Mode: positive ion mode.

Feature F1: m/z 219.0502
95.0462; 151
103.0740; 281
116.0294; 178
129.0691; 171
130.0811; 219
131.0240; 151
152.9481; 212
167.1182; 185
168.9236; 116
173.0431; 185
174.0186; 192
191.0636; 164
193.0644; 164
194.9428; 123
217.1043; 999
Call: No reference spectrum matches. No formula scored well. Retention 57 s.

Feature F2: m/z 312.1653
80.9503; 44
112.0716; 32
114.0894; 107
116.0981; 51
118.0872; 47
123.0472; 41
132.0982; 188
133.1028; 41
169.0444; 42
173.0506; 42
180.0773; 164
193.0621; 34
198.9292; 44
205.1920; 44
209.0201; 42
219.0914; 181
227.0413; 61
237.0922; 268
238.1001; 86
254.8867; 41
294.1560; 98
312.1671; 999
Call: Ion formula C13H22N5O4+; adduct and structure open. Retention 64 s.

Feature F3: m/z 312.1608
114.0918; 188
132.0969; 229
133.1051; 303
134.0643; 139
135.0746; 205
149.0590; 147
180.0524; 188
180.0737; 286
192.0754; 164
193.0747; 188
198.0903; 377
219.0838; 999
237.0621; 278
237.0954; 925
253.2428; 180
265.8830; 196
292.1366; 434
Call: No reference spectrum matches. Tentative formulas, best first: C16H26NO3S+ 0.08. Mass differences fit C6H12O6 to 132.0969. Small ions: 114.0918 C6H12NO+. Retention 65 s.

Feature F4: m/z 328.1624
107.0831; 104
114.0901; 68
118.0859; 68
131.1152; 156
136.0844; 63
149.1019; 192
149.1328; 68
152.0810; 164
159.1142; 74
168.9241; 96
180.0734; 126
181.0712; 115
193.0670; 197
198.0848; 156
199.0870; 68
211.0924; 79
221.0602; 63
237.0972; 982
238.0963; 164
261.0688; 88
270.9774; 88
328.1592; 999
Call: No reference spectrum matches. No formula scored well. Mass differences fit C3H9NO2 to 237.0972. Small ions: 152.0810 C7H10N3O+, 149.1328 C11H17+, 118.0859 C5H12NO2+. Retention 78 s.

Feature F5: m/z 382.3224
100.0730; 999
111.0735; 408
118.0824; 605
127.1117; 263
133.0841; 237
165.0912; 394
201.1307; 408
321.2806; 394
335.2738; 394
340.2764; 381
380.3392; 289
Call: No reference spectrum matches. No formula scored well. Mass differences fit C3H6 to 340.2764. Small ions: 127.1117 C8H15O+. Retention 423 s.

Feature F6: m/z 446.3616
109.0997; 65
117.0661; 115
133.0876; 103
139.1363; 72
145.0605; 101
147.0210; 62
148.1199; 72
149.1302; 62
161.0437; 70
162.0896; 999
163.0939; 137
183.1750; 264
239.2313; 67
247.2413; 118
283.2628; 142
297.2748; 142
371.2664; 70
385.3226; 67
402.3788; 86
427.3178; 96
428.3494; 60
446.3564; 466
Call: Ion formula probably C28H48NO3+. Some main peaks are unassigned, so the spectrum may be mixed. Retention 470 s.

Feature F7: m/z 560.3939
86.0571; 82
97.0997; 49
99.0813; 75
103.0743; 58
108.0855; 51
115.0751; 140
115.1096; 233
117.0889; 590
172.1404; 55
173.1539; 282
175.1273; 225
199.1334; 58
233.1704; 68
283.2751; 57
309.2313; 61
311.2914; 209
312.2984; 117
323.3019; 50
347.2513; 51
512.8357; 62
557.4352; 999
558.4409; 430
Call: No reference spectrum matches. No formula scored well. Small ions: 173.1539 C10H21O2+, 99.0813 C6H11O+. Retention 512 s.

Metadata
Organism: Homo sapiens
MS platform: maXis
Study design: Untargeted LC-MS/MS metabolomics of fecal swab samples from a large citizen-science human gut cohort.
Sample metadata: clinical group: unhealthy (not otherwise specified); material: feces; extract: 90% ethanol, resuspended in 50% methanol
Study: AmericanGut3K dataset
